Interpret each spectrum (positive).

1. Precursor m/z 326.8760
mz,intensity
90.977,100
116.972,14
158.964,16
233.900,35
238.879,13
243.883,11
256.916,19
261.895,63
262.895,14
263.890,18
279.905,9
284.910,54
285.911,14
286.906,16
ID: Reads as inorganic or metal-containing ion. Estimated probability 0.80. It comes off at 677 s.

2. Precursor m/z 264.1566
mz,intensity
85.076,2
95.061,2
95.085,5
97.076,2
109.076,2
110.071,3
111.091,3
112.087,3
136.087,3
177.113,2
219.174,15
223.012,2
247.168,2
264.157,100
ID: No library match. No formula scored well. Fragments with one fitting formula: 112.087 C5H10N3+, 111.091 C6H11N2+, 97.076 C5H9N2+, 95.085 C7H11+, 85.076 C4H9N2+. It comes off at 682 s.

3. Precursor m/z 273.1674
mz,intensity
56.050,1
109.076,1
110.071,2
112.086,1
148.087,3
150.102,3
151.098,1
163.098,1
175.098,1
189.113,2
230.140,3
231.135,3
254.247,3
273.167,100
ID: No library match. No formula scored well. Fragments with one fitting formula: 163.098 C8H11N4+, 151.098 C7H11N4+, 150.102 C8H12N3+, 148.087 C8H10N3+, 112.086 C5H10N3+, 110.071 C5H8N3+, 109.076 C6H9N2+, 56.050 C3H6N+. Often a marker: 110.071 (histidine immonium); isomers are possible. It comes off at 682 s.

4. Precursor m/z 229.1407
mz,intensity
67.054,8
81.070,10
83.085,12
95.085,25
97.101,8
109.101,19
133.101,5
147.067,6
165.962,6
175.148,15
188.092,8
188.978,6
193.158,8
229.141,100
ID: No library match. No formula scored well. It comes off at 685 s.

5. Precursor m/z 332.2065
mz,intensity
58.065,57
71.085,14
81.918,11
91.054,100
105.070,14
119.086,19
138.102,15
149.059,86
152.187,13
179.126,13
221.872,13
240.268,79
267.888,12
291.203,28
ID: Tentative composition C16H30NO6+. This spectrum alone may not be enough to confirm it. Estimated probability 0.71. It comes off at 685 s.
Peak assignments: 58.065 C3H8N+; 71.085 C5H11+; 91.054 C7H7+; 105.070 C8H9+; 119.086 C9H11+; 149.059 C9H9O2+

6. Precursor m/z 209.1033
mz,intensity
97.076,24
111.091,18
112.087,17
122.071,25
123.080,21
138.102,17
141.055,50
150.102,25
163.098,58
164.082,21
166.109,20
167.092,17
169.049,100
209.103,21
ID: Tentative composition C9H13N4O2+. A better scan would help confirm this. Estimated probability 0.76. It comes off at 685 s.
Peak assignments: 97.076 C5H9N2+; 111.091 C6H11N2+ (loss of C3H2N2O2); 112.087 C5H10N3+ (loss of C4H3NO2); 122.071 C6H8N3+ (loss of C3H5NO2); 138.102 C7H12N3+ (loss of C2HNO2); 150.102 C8H12N3+ (loss of CHNO2); 163.098 C8H11N4+ (loss of CH2O2); 164.082 C8H10N3O+ (loss of CH3NO); 167.092 C7H11N4O+ (loss of C2H2O); 209.103 C9H13N4O2+ precursor

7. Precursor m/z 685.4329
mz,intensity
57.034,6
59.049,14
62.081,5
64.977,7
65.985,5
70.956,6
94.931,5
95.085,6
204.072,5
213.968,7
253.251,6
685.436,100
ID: Tentative composition C42H63NaO4P+. This ion alone may not settle the call. It comes off at 686 s.

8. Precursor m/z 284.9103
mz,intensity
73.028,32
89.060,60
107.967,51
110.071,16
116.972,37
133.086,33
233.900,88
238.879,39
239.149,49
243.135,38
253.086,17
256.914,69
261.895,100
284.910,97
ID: Reads as inorganic or metal-containing ion. A better scan would help confirm this. Estimated probability 0.78. It comes off at 686 s.

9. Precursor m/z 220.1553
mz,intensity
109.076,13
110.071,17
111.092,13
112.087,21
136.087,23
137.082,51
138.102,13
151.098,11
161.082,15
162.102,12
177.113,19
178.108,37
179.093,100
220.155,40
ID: Tentative composition C11H18N5+. Estimated probability 0.52. It comes off at 689 s.
Peak assignments: 109.076 C6H9N2+; 110.071 C5H8N3+; 111.092 C6H11N2+; 112.087 C5H10N3+; 136.087 C7H10N3+ (loss of C4H8N2); 137.082 C6H9N4+ (loss of C5H9N); 138.102 C7H12N3+ (loss of C4H6N2); 151.098 C7H11N4+ (loss of C4H7N); 161.082 C8H9N4+ (loss of C3H9N); 162.102 C9H12N3+ (loss of C2H6N2); 178.108 C8H12N5+ (loss of C3H6); 220.155 C11H18N5+ precursor

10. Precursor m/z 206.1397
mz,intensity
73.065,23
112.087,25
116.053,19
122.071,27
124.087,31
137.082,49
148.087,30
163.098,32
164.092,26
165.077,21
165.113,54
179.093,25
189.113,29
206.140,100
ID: Tentative composition C10H16N5+. Estimated probability 0.88. It comes off at 690 s.
Peak assignments: 112.087 C5H10N3+ (loss of C5H6N2); 122.071 C6H8N3+ (loss of C4H8N2); 124.087 C6H10N3+ (loss of C4H6N2); 137.082 C6H9N4+ (loss of C4H7N); 148.087 C8H10N3+ (loss of C2H6N2); 163.098 C8H11N4+ (loss of C2H5N); 164.092 C7H10N5+ (loss of C3H6); 165.113 C8H13N4+ (loss of C2H3N); 189.113 C10H13N4+ (loss of NH3); 206.140 C10H16N5+ precursor

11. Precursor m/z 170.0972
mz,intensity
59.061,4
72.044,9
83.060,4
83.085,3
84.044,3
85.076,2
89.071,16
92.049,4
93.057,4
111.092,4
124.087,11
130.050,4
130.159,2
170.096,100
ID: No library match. No formula scored well. Precursor loses C6H6 to 92.049. Fragments with one fitting formula: 92.049 C6H6N+. It comes off at 691 s.

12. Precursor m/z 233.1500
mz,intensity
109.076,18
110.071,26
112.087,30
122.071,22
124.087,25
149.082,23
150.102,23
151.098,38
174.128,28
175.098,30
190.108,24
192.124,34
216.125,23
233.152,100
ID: Tentative composition C11H17N6+. This ion alone may not settle the call. Estimated probability 0.73. It comes off at 693 s.
Peak assignments: 109.076 C6H9N2+; 110.071 C5H8N3+; 112.087 C5H10N3+; 122.071 C6H8N3+; 124.087 C6H10N3+; 149.082 C7H9N4+ (loss of C4H8N2); 150.102 C8H12N3+ (loss of C3H5N3); 151.098 C7H11N4+ (loss of C4H6N2); 175.098 C9H11N4+ (loss of C2H6N2); 190.108 C9H12N5+ (loss of C2H5N); 192.124 C9H14N5+ (loss of C2H3N); 216.125 C11H14N5+ (loss of NH3); 233.152 C11H17N6+ precursor

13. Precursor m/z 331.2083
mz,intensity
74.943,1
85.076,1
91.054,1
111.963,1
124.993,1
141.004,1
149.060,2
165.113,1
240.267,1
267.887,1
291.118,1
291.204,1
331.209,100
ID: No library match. No formula scored well. Fragments with one fitting formula: 91.054 C7H7+, 85.076 C4H9N2+. Often a marker: 91.054 (benzyl or tropylium); isomers are possible. It comes off at 693 s.

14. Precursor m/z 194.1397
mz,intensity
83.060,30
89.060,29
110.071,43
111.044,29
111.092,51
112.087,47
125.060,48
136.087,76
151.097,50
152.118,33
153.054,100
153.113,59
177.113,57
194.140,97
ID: Tentative composition C9H16N5+. Estimated probability 0.88. It comes off at 694 s.
Peak assignments: 83.060 C4H7N2+; 110.071 C5H8N3+ (loss of C4H8N2); 111.092 C6H11N2+ (loss of C3H5N3); 112.087 C5H10N3+ (loss of C4H6N2); 136.087 C7H10N3+ (loss of C2H6N2); 151.097 C7H11N4+ (loss of C2H5N); 152.118 C8H14N3+ (loss of CH2N2); 153.113 C7H13N4+ (loss of C2H3N); 194.140 C9H16N5+ precursor

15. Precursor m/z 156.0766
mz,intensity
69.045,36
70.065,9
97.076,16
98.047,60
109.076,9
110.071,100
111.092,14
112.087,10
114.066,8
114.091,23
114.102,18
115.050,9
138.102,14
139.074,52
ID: Likely histidine, NC(Cc1c[nH]cn1)C(=O)O (C6H9N3O2, [M+H]+). Estimated probability 0.76. It comes off at 695 s.
Peak assignments: 69.045 C3H5N2+ (loss of C3H5NO2); 70.065 C4H8N+ (loss of C2H2N2O2); 97.076 C5H9N2+ (loss of CHNO2); 110.071 C5H8N3+ histidine immonium; 112.087 C5H10N3+ (loss of CO2); 114.066 C4H8N3O+ (loss of C2H2O); 115.050 C4H7N2O2+ (loss of C2H3N); 139.074 C6H9N3O+•
Possible structures for C6H9N3O2 [M+H]+ (probability): histidine, NC(Cc1c[nH]cn1)C(=O)O, p=76%; none of these, p=24%

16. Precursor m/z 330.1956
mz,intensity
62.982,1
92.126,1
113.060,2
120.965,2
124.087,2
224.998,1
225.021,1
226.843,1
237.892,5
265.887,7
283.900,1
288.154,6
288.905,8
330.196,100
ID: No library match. No formula scored well. Fragments with one fitting formula: 124.087 C6H10N3+, 113.060 C6H9O2+. It comes off at 696 s.

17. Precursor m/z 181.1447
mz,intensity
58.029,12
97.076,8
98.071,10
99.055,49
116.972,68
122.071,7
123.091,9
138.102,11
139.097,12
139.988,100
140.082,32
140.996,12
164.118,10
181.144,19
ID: Tentative composition C9H17N4+. This spectrum alone may not be enough to confirm it. Much of the strong signal is not assigned to this ion. It comes off at 697 s.

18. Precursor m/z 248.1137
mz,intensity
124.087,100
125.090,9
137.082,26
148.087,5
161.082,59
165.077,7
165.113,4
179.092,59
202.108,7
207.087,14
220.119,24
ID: Tentative composition C11H14N5O2+. Estimated probability 0.61. It comes off at 702 s.
Peak assignments: 124.087 C6H10N3+; 137.082 C6H9N4+; 148.087 C8H10N3+; 161.082 C8H9N4+ (loss of C3H5NO2); 165.077 C7H9N4O+ (loss of C4H5NO); 165.113 C8H13N4+ (loss of C3HNO2); 179.092 C8H11N4O+ (loss of C3H3NO); 202.108 C10H12N5+ (loss of CH2O2); 207.087 C9H11N4O2+ (loss of C2H3N); 220.119 C10H14N5O+ (loss of CO)

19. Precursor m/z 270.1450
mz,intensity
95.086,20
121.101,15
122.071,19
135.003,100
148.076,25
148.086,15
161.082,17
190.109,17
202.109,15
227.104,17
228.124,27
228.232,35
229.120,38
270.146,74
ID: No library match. No formula scored well. Fragments with one fitting formula: 161.082 C8H9N4+, 148.086 C8H10N3+, 122.071 C6H8N3+, 121.101 C9H13+, 95.086 C7H11+. It comes off at 702 s.

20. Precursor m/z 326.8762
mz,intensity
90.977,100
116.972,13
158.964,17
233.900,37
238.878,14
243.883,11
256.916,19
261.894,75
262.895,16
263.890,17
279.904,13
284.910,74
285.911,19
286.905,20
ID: Reads as inorganic or metal-containing ion. Estimated probability 0.80. It comes off at 703 s.

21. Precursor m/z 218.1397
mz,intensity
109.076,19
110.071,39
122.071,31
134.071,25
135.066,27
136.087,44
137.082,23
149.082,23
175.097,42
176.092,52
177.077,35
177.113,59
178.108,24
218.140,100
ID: Tentative composition C11H16N5+. A better scan would help confirm this. Estimated probability 0.79. It comes off at 703 s.
Peak assignments: 109.076 C6H9N2+; 110.071 C5H8N3+; 122.071 C6H8N3+ (loss of C5H8N2); 134.071 C7H8N3+ (loss of C4H8N2); 135.066 C6H7N4+ (loss of C5H9N); 136.087 C7H10N3+ (loss of C4H6N2); 137.082 C6H9N4+ (loss of C5H7N); 149.082 C7H9N4+ (loss of C4H7N); 175.097 C9H11N4+ (loss of C2H5N); 176.092 C8H10N5+ (loss of C3H6); 178.108 C8H12N5+ (loss of C3H4); 218.140 C11H16N5+ precursor

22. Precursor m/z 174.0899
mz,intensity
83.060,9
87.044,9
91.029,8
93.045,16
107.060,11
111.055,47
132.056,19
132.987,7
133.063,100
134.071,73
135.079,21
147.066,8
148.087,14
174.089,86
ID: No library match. No formula scored well. Fragments with one fitting formula: 147.066 C7H7N4+, 134.071 C7H8N3+, 132.056 C7H6N3+, 107.060 C6H7N2+. It comes off at 705 s.

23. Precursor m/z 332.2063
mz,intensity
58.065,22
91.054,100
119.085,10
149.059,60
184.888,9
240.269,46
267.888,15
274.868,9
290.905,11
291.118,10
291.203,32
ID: Tentative composition C16H30NO6+. This spectrum alone may not be enough to confirm it. Estimated probability 0.76. It comes off at 707 s.
Peak assignments: 58.065 C3H8N+; 91.054 C7H7+; 119.085 C9H11+; 149.059 C9H9O2+

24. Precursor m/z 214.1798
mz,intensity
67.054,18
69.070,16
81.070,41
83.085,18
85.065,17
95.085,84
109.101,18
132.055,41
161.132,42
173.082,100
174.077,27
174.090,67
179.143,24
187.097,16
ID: Likely formula C12H20O2 ([M+NH4]+, ion C12H24NO2+). Estimated probability 0.76. It comes off at 707 s.
Peak assignments: 67.054 C5H7+; 69.070 C5H9+; 81.070 C6H9+; 83.085 C6H11+; 85.065 C5H9O+; 95.085 C7H11+; 109.101 C8H13+; 161.132 C12H17+ (loss of 2 H2O + NH3); 179.143 C12H19O+ (loss of H2O + NH3)

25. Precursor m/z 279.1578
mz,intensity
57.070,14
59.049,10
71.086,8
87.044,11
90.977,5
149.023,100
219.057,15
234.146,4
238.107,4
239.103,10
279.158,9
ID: Likely formula C16H22O4 ([M+H]+, ion C16H23O4+). A better scan would help confirm this. Estimated probability 0.73. It comes off at 708 s.
Peak assignments: 57.070 C4H9+; 59.049 C3H7O+; 71.086 C5H11+; 87.044 C4H7O2+; 149.023 C8H5O3+; 279.158 C16H23O4+ precursor
Possible structures for C16H22O4 [M+H]+ (probability): Octyl hydrogen phthalate, CCCCCCCCOC(=O)c1ccccc1C(=O)O, p=20%; Diisobutyl phthalate, CC(C)COC(=O)c1ccccc1C(=O)OCC(C)C, p=6%; MEHP, CCCCC(CC)COC(=O)c1ccccc1C(=O)O, p=5%; Dibutyl phthalate, CCCCOC(=O)c1ccccc1C(=O)OCCCC, p=4%; none of these, p=65%

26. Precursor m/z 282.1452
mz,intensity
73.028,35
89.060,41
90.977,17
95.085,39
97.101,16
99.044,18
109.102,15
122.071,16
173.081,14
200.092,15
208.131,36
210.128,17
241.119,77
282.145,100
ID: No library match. No formula scored well. Fragments with one fitting formula: 122.071 C6H8N3+, 109.102 C8H13+, 99.044 C5H7O2+, 97.101 C7H13+, 95.085 C7H11+, 89.060 C4H9O2+, 73.028 C3H5O2+. Often a marker: 89.060 (polyethylene glycol unit); isomers are possible. It comes off at 709 s.

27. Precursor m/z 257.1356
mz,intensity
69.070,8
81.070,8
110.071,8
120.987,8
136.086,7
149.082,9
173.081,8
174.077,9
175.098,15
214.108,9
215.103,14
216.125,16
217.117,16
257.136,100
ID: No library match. No formula scored well. Fragments with one fitting formula: 149.082 C7H9N4+, 136.086 C7H10N3+, 110.071 C5H8N3+, 81.070 C6H9+, 69.070 C5H9+. Often a marker: 110.071 (histidine immonium); isomers are possible. It comes off at 713 s.

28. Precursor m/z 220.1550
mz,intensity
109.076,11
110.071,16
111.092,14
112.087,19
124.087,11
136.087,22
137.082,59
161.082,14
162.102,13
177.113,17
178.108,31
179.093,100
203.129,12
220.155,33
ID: Tentative composition C11H18N5+. Estimated probability 0.52. It comes off at 714 s.
Peak assignments: 109.076 C6H9N2+; 110.071 C5H8N3+; 111.092 C6H11N2+; 112.087 C5H10N3+; 124.087 C6H10N3+ (loss of C5H8N2); 136.087 C7H10N3+ (loss of C4H8N2); 137.082 C6H9N4+ (loss of C5H9N); 161.082 C8H9N4+ (loss of C3H9N); 162.102 C9H12N3+ (loss of C2H6N2); 178.108 C8H12N5+ (loss of C3H6); 203.129 C11H15N4+ (loss of NH3); 220.155 C11H18N5+ precursor

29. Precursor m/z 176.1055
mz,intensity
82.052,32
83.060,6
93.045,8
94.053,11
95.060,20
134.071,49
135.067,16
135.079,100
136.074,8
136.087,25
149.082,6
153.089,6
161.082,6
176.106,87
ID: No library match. No formula scored well. Fragments with one fitting formula: 161.082 C8H9N4+, 149.082 C7H9N4+, 136.087 C7H10N3+, 135.067 C6H7N4+, 134.071 C7H8N3+. It comes off at 716 s.

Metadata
Source given for the study: built environment
Instrument: Q Exactive
Extract: 50% ethanol
Method: C18 positive ESI Q Exactive Plus
Material: plastic surface swab
Setting: office building
Surface location: elevator_floorButton
Dataset: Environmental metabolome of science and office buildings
Keywords: built environment
MassIVE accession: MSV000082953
